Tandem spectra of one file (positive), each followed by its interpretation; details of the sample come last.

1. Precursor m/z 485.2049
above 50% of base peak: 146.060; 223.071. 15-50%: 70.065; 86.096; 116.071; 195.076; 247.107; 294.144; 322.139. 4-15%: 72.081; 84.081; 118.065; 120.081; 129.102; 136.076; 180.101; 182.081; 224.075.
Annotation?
Fragments with one fitting formula: 136.076 C8H10NO+, 120.081 C8H10N+, 118.065 C8H8N+, 116.071 C5H10NO2+, 86.096 C5H12N+, 84.081 C5H10N+, 72.081 C4H10N+, 70.065 C4H8N+. Often a marker: 86.096 (leucine or isoleucine immonium), 70.065 (proline immonium); isomers are possible. Retention time: 2.7 min.

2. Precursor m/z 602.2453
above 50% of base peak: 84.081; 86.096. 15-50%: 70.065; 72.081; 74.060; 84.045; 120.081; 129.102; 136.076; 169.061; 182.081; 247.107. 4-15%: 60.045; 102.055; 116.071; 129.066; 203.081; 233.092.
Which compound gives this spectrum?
Fragments with one fitting formula: 169.061 C7H9N2O3+, 136.076 C8H10NO+, 129.066 C5H9N2O2+, 120.081 C8H10N+, 116.071 C5H10NO2+, 102.055 C4H8NO2+, 86.096 C5H12N+, 84.081 C5H10N+, 84.045 C4H6NO+, 74.060 C3H8NO+, 72.081 C4H10N+, 70.065 C4H8N+, 60.045 C2H6NO+. Often a marker: 136.076 (tyrosine immonium), 120.081 (phenylalanine immonium), 86.096 (leucine or isoleucine immonium); isomers are possible. Retention time: 2.7 min.

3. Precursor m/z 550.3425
above 50% of base peak: 89.060 [C4H9O2+]; 133.086 [C6H13O3+]. 15-50%: 177.112 [C8H17O4+]. 4-15%: 57.034 [C3H5O+]; 87.044 [C4H7O2+]; 101.060 [C5H9O2+]; 145.086 [C7H13O3+]; 189.112 [C9H17O4+]; 239.149 [C10H23O6+]; 533.316 [C23H49O13+ loss of NH3].
Identity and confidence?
[M+NH4]+ of C23H48O13; a weak lead is OCCOCCOCCOCC(COCCOCCO)(COCCOCCO)COCCOCCO or something close to it. Confidence 0.52. Retention time: 2.8 min.

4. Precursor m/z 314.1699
above 50% of base peak: 184.108 [C8H14N3O2+ loss of C6H10O3]. 15-50%: 154.123 [C9H16NO+ loss of C5H8N2O4]; 230.113 [C9H16N3O4+ loss of C5H8O]. 4-15%: 70.065 [C4H8N+]; 72.081 [C4H10N+]; 84.081 [C5H10N+]; 86.096 [C5H12N+]; 116.071 [C5H10NO2+ loss of C9H14N2O3]; 149.060 [C9H9O2+ loss of C5H15N3O3]; 268.166 [C13H22N3O3+ loss of CH2O2].
What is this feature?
Tentative composition C14H24N3O5+. Confidence 0.57. Retention time: 2.8 min.

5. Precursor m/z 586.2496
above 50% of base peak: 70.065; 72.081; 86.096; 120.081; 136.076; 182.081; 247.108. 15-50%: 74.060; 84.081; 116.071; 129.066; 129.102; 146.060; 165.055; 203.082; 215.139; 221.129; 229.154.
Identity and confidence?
Fragments with one fitting formula: 136.076 C8H10NO+, 129.102 C6H13N2O+, 129.066 C5H9N2O2+, 120.081 C8H10N+, 116.071 C5H10NO2+, 86.096 C5H12N+, 84.081 C5H10N+, 74.060 C3H8NO+, 72.081 C4H10N+, 70.065 C4H8N+. Often a marker: 136.076 (tyrosine immonium), 120.081 (phenylalanine immonium), 86.096 (leucine or isoleucine immonium); isomers are possible. Retention time: 2.8 min.

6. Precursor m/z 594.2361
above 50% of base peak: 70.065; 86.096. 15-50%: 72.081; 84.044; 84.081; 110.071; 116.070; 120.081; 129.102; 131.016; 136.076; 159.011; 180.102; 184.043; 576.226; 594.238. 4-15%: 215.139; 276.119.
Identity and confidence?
Neutral losses: H2O to 576.226. Fragments with one fitting formula: 136.076 C8H10NO+, 120.081 C8H10N+, 116.070 C5H10NO2+, 110.071 C5H8N3+, 86.096 C5H12N+, 84.081 C5H10N+, 84.044 C4H6NO+, 72.081 C4H10N+, 70.065 C4H8N+. Often a marker: 136.076 (tyrosine immonium), 120.081 (phenylalanine immonium), 110.071 (histidine immonium); isomers are possible. Retention time: 2.8 min.

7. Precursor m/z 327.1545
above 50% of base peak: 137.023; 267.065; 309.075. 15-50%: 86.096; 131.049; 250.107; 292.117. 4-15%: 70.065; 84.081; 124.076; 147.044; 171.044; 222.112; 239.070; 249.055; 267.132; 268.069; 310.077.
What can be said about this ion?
Neutral losses: H2O + NH3 to 292.117, C8H13NO5 to 124.076. Fragments with one fitting formula: 124.076 C7H10NO+, 86.096 C5H12N+, 84.081 C5H10N+, 70.065 C4H8N+. Often a marker: 86.096 (leucine or isoleucine immonium); isomers are possible. Retention time: 2.8 min.

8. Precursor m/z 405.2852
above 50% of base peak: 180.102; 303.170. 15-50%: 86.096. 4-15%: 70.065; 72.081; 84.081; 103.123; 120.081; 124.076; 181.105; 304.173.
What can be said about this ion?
Formula candidates: C22H37N4O3+ (score 0.38, explains 86%). Fragments with one fitting formula: 124.076 C7H10NO+, 103.123 C5H15N2+, 86.096 C5H12N+, 84.081 C5H10N+, 70.065 C4H8N+. Often a marker: 86.096 (leucine or isoleucine immonium); isomers are possible. Retention time: 2.8 min.

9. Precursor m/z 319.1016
above 50% of base peak: 85.028 [C4H5O2+]; 87.044 [C4H7O2+]; 109.028 [C6H5O2+]; 127.039 [C6H7O3+ loss of C7H12O6]. 15-50%: 59.050 [C3H7O+]; 81.034 [C5H5O+]; 97.028 [C5H5O2+]; 133.049 [C5H9O4+ loss of C8H10O5]; 164.071; 171.065 [C8H11O4+ loss of C5H8O5]; 182.081; 194.105; 199.060 [C9H11O5+ loss of C4H8O4]; 301.153. 4-15%: 69.034 [C4H5O+]; 124.076; 125.060 [C7H9O2+ loss of C6H10O7]; 193.097.
What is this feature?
Tentative composition C13H19O9+. Confidence 0.53. Retention time: 2.8 min.

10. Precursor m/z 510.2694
above 50% of base peak: 475.232 [C26H35O8+ loss of H2O + NH3]; 493.243 [C26H37O9+ loss of NH3]. 15-50%: 86.096; 323.200; 351.196 [C23H27O3+ loss of C3H13NO6]; 369.206 [C23H29O4+ loss of C3H11NO5]; 387.216 [C23H31O5+ loss of C3H9NO4]; 494.247. 4-15%: 70.065; 72.081; 84.081; 107.085 [C8H11+]; 119.086 [C9H11+]; 157.101 [C12H13+]; 309.184; 341.211 [C22H29O3+ loss of C4H11NO6]; 415.212 [C24H31O6+ loss of C2H9NO3]; 476.235.
What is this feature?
Tentative composition C26H40NO9+. This ion alone may not settle the call. Confidence 0.83. Retention time: 2.9 min.

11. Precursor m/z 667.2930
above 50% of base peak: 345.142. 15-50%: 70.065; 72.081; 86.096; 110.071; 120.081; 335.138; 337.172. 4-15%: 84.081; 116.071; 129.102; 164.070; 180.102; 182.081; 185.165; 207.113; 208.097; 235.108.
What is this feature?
Fragments with one fitting formula: 129.102 C6H13N2O+, 120.081 C8H10N+, 116.071 C5H10NO2+, 110.071 C5H8N3+, 86.096 C5H12N+, 84.081 C5H10N+, 72.081 C4H10N+, 70.065 C4H8N+. Often a marker: 120.081 (phenylalanine immonium), 110.071 (histidine immonium), 86.096 (leucine or isoleucine immonium); isomers are possible. Retention time: 2.9 min.

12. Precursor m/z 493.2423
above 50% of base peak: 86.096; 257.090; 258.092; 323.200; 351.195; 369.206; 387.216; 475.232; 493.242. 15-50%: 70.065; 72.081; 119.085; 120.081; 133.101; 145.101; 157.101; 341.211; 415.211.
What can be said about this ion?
Neutral losses: H2O to 475.232. Fragments with one fitting formula: 157.101 C12H13+, 145.101 C11H13+, 133.101 C10H13+, 120.081 C8H10N+, 119.085 C9H11+, 86.096 C5H12N+, 72.081 C4H10N+, 70.065 C4H8N+. Often a marker: 120.081 (phenylalanine immonium), 86.096 (leucine or isoleucine immonium), 70.065 (proline immonium); isomers are possible. Retention time: 2.9 min.

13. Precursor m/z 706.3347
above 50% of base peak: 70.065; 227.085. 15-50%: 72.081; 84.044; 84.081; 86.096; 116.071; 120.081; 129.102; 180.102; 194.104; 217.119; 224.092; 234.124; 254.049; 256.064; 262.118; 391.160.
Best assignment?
Fragments with one fitting formula: 120.081 C8H10N+, 116.071 C5H10NO2+, 86.096 C5H12N+, 84.081 C5H10N+, 84.044 C4H6NO+, 72.081 C4H10N+, 70.065 C4H8N+. Often a marker: 120.081 (phenylalanine immonium), 86.096 (leucine or isoleucine immonium), 84.081 (lysine or pipecolate immonium); isomers are possible. Retention time: 2.9 min.

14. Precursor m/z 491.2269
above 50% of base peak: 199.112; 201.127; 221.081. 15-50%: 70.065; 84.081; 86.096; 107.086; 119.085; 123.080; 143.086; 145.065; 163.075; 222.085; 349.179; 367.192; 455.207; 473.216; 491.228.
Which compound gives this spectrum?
Neutral losses: H2O to 473.216, 2 H2O to 455.207. Fragments with one fitting formula: 143.086 C11H11+, 123.080 C8H11O+, 119.085 C9H11+, 107.086 C8H11+, 86.096 C5H12N+, 84.081 C5H10N+, 70.065 C4H8N+. Often a marker: 86.096 (leucine or isoleucine immonium), 84.081 (lysine or pipecolate immonium), 70.065 (proline immonium); isomers are possible. Retention time: 2.9 min.

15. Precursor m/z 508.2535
above 50% of base peak: 86.096; 180.102 [C10H14NO2+]; 201.127 [C14H17O+]; 491.227 [C26H35O9+ loss of NH3]. 15-50%: 70.065; 72.081; 84.081; 120.081; 129.102; 163.076 [C10H11O2+]; 181.105; 199.111 [C14H15O+]; 349.179 [C23H25O3+ loss of C3H13NO6]; 455.206 [C26H31O7+ loss of 2 H2O + NH3]; 473.217 [C26H33O8+ loss of H2O + NH3]. 4-15%: 116.071; 166.086 [C9H12NO2+]; 203.103.
What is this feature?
Tentative composition C26H38NO9+. Confidence 0.80. Retention time: 2.9 min.

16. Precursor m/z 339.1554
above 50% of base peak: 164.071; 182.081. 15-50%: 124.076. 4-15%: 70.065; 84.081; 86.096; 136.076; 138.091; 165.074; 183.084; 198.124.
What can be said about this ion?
Formula candidates: C16H23N2O6+ (score 0.69, explains 86%). Top candidate: [M+H]+ of C16H22N2O6. Assuming C16H23N2O6+: fragment formulas: 182.081 C9H12NO3+, 164.071 C9H10NO2+, 138.091 C8H12NO+, 136.076 C8H10NO+, 124.076 C7H10NO+, 86.096 C5H12N+, 84.081 C5H10N+, 70.065 C4H8N+. Retention time: 2.9 min.

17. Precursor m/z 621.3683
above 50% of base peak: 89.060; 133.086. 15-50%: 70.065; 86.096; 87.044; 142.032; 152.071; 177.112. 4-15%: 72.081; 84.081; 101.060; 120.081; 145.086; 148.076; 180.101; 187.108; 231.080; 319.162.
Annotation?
Fragments with one fitting formula: 152.071 C8H10NO2+, 133.086 C6H13O3+, 120.081 C8H10N+, 101.060 C5H9O2+, 89.060 C4H9O2+, 87.044 C4H7O2+, 86.096 C5H12N+, 84.081 C5H10N+, 72.081 C4H10N+, 70.065 C4H8N+. Often a marker: 133.086 (polyethylene glycol unit), 89.060 (polyethylene glycol unit), 86.096 (leucine or isoleucine immonium); isomers are possible. Retention time: 3.0 min.

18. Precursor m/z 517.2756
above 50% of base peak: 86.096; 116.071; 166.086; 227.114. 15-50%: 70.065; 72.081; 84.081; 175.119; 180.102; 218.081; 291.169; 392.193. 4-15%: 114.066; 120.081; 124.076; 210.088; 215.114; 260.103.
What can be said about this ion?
Fragments with one fitting formula: 124.076 C7H10NO+, 120.081 C8H10N+, 116.071 C5H10NO2+, 86.096 C5H12N+, 84.081 C5H10N+, 72.081 C4H10N+, 70.065 C4H8N+. Often a marker: 86.096 (leucine or isoleucine immonium), 84.081 (lysine or pipecolate immonium), 70.065 (proline immonium); isomers are possible. Retention time: 3.0 min.

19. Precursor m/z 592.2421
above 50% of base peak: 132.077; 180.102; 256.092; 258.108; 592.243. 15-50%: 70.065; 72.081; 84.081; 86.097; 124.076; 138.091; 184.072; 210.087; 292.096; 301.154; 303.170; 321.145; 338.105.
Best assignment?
Fragments with one fitting formula: 86.097 C5H12N+, 84.081 C5H10N+, 72.081 C4H10N+, 70.065 C4H8N+. Often a marker: 84.081 (lysine or pipecolate immonium), 70.065 (proline immonium); isomers are possible. Retention time: 3.0 min.

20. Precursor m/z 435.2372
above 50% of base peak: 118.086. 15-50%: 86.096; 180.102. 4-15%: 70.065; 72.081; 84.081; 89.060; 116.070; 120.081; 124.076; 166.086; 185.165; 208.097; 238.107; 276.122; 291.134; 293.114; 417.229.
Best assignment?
Formula candidates: C25H31N4O3+ (score 0.09, explains 91%). Fragments with one fitting formula: 124.076 C7H10NO+, 120.081 C8H10N+, 118.086 C5H12NO2+, 116.070 C5H10NO2+, 86.096 C5H12N+, 84.081 C5H10N+, 72.081 C4H10N+, 70.065 C4H8N+. Often a marker: 86.096 (leucine or isoleucine immonium); isomers are possible. Retention time: 3.1 min.

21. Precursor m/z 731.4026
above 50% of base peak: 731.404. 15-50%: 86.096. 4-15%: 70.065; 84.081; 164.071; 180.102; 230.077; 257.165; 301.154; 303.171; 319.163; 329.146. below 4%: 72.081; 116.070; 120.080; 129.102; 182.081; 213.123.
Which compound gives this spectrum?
Fragments with one fitting formula: 129.102 C6H13N2O+, 120.080 C8H10N+, 116.070 C5H10NO2+, 86.096 C5H12N+, 84.081 C5H10N+, 72.081 C4H10N+, 70.065 C4H8N+. Often a marker: 86.096 (leucine or isoleucine immonium), 84.081 (lysine or pipecolate immonium), 70.065 (proline immonium); isomers are possible. Retention time: 3.1 min.

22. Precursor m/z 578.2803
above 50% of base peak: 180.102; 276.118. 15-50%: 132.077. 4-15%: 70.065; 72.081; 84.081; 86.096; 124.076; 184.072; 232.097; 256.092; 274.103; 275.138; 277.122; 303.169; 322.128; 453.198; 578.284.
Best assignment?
Fragments with one fitting formula: 124.076 C7H10NO+, 86.096 C5H12N+, 84.081 C5H10N+, 72.081 C4H10N+, 70.065 C4H8N+. Retention time: 3.1 min.

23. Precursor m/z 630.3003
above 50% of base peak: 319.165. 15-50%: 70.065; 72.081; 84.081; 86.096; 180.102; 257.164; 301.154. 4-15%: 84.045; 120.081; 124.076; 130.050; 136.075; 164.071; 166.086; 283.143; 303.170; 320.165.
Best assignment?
Fragments with one fitting formula: 130.050 C5H8NO3+, 120.081 C8H10N+, 86.096 C5H12N+, 84.081 C5H10N+, 84.045 C4H6NO+, 72.081 C4H10N+, 70.065 C4H8N+. Often a marker: 86.096 (leucine or isoleucine immonium), 84.081 (lysine or pipecolate immonium), 70.065 (proline immonium); isomers are possible. Retention time: 3.1 min.

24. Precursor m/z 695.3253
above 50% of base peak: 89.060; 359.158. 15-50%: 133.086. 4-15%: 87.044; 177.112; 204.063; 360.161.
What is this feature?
Fragments with one fitting formula: 133.086 C6H13O3+, 89.060 C4H9O2+, 87.044 C4H7O2+. Often a marker: 133.086 (polyethylene glycol unit), 89.060 (polyethylene glycol unit); isomers are possible. Retention time: 3.2 min.

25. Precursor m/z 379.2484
above 50% of base peak: 89.060; 133.086. 15-50%: 73.029 [C3H5O2+]; 80.055; 177.112; 180.102. 4-15%: 58.042; 87.044 [C4H7O2+]; 102.067; 124.082; 155.099; 199.125; 221.138; 303.169.
Best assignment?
Tentative composition C22H35O5+. Confidence 0.74. Retention time: 3.3 min.

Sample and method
Organism or sample type: Homo sapiens
Mass spectrometer: Q Exactive
Run details: treatment: stored dry (no buffer); material: stool; method: C18 RP UHPLC positive, Q Exactive
Data set: Neurogerm Core buffer-stored samples.
Repository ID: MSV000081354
